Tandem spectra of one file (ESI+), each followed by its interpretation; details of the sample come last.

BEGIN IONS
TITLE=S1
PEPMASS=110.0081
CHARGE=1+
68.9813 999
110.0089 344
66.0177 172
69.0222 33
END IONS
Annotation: Best ion formula, uncertain: CH4NO5+. Some main peaks are unassigned, so the spectrum may be mixed. Observed at 0.4 min.

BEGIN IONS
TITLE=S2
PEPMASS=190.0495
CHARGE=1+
144.0438 999 C9H6NO+
190.0501 841 C10H8NO3+ precursor
172.0393 425 C10H6NO2+
162.0544 86 C9H8NO2+
130.0641 44
114.0204 43
130.0494 43
89.0377 42 C7H5+
45.0320 37
144.1049 25
98.9738 21
END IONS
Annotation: Likely Kynurenic acid, O=C(O)c1cc(=O)c2ccccc2[nH]1 (C10H7NO3, [M+H]+). Observed at 0.7 min.
Possible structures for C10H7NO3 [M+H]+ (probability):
  Kynurenic acid, O=C(O)c1cc(=O)c2ccccc2[nH]1, p=0.77
  8-hydroxy-2-quinolinecarboxylic acid, O=C(O)c1ccc2cccc(O)c2n1, p=0.04
  something else, p=0.19

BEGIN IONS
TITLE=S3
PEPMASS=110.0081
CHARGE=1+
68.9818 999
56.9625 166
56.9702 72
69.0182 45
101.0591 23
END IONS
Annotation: Reads as inorganic or metal-containing ion. Observed at 0.4 min.

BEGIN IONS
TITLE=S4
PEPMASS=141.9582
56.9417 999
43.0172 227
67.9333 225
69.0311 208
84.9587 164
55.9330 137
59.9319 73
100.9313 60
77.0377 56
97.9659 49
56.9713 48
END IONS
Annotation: Reads as inorganic or metal-containing ion. Observed at 0.3 min.

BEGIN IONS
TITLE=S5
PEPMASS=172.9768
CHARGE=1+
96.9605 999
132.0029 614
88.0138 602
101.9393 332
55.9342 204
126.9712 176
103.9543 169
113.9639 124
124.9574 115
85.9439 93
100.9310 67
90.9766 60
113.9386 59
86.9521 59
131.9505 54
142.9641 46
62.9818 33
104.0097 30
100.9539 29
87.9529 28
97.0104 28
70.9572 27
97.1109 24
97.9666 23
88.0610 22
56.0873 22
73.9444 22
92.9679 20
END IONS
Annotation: Reads as inorganic or metal-containing ion. Observed at 0.4 min.

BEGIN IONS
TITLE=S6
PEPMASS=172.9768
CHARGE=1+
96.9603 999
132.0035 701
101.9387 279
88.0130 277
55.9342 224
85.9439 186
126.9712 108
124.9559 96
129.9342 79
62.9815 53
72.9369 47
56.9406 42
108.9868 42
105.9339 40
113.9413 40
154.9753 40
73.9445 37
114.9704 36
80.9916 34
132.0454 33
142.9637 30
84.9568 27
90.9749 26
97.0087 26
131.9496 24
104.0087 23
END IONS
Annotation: Reads as inorganic or metal-containing ion. Observed at 0.3 min.

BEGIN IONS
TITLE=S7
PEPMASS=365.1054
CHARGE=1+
203.0530 999 C6H12NaO6+
85.0278 551 C4H5O2+
167.0194 452 C4H7O7+
82.9978 396 H3O5+
242.1158 290
199.0244 264 C8H7O6+
97.0629 225 C4H10NaO+
98.9736 207
153.0389 182 C4H9O6+
227.0918 163 C11H15O5+
224.0287 161
245.0479 149 C6H13O10+
156.0900 142
82.9768 98
83.0143 74
203.1291 37
97.0264 37
203.2128 36
83.0331 35
167.0697 33
242.1512 25
END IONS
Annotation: Best ion formula, uncertain: C12H22NaO11+. Observed at 0.6 min.

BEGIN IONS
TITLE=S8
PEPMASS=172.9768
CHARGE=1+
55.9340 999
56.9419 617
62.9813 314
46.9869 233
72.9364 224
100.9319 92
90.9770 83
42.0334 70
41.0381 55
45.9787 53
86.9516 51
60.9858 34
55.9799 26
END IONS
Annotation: Reads as inorganic or metal-containing ion. Observed at 0.4 min.

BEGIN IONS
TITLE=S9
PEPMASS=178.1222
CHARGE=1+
134.0961 999 C9H12N+
178.1216 657 C11H16NO+ precursor
118.0640 189 C8H8N+
46.0358 149
137.0830 133 C8H11NO+•
117.0576 94
135.0948 65
134.1298 58
119.0733 53
106.0640 37
45.0319 28
END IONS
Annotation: C11H16NO+; most likely C11H15NO as [M+H]+. No structure assigned. Observed at 0.5 min.

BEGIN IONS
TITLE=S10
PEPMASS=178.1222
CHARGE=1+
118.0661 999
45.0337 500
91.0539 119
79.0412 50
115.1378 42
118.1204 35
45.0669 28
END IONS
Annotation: The ion is C11H16NO+. This scan alone may not settle the call. Observed at 0.5 min.

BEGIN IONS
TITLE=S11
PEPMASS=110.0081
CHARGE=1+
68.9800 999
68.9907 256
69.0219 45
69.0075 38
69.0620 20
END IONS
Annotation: Best ion formula, uncertain: CH4NO5+. This scan alone may not settle the call. Some main peaks are unassigned, so the spectrum may be mixed. Observed at 0.4 min.

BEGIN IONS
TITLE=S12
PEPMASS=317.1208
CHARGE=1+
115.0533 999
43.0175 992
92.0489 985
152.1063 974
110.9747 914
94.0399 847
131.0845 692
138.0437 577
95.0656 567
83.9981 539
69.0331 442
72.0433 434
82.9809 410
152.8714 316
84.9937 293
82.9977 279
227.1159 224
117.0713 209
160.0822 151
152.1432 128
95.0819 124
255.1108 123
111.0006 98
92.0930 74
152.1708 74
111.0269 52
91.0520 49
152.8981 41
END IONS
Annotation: Best ion formula, uncertain: C12H22NaO8+. This scan alone may not settle the call. Observed at 0.7 min.

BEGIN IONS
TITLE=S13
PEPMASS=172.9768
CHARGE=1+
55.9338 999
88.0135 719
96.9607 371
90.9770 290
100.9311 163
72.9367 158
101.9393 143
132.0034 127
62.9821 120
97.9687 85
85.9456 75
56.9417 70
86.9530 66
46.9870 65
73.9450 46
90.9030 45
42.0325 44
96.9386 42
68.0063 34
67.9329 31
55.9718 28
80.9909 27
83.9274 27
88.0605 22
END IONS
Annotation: Reads as inorganic or metal-containing ion. Observed at 0.4 min.

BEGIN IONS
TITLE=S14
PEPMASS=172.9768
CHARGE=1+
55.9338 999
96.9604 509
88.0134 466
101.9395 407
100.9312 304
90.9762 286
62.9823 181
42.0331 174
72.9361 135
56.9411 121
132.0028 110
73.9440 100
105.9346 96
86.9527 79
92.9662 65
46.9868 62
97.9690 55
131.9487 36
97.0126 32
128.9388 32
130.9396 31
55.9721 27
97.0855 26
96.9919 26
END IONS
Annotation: Reads as inorganic or metal-containing ion. Observed at 0.3 min.

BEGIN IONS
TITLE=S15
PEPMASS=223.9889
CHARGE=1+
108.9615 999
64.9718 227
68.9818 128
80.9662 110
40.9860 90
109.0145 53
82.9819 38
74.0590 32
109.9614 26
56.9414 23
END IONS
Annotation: Reads as inorganic or metal-containing ion. Observed at 0.4 min.

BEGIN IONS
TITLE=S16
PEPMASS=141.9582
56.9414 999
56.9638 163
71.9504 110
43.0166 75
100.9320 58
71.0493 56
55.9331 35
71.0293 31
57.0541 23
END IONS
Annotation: Reads as inorganic or metal-containing ion. Observed at 0.4 min.

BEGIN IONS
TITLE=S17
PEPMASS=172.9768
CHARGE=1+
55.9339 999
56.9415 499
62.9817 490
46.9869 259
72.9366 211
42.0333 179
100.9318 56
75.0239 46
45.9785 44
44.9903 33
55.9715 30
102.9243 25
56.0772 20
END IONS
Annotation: Reads as inorganic or metal-containing ion. Observed at 0.3 min.

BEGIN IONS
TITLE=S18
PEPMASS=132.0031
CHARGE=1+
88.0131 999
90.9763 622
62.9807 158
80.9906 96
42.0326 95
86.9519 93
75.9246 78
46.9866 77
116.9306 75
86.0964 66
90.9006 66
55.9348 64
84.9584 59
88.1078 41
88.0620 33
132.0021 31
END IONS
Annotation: Reads as salt cluster ion (C3H4NO2Na2+). This scan alone may not settle the call. Observed at 0.4 min.

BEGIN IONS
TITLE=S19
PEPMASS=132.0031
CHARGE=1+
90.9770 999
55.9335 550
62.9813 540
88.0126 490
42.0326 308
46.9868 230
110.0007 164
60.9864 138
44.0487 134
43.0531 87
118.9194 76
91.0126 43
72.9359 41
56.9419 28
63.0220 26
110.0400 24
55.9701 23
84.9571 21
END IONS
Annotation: Reads as inorganic or metal-containing ion. Observed at 0.4 min.

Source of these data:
Species: Thapsia garganica
Preparation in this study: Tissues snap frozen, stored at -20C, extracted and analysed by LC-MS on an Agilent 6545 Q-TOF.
Data set: Thapsia Chemical Defense
Keywords: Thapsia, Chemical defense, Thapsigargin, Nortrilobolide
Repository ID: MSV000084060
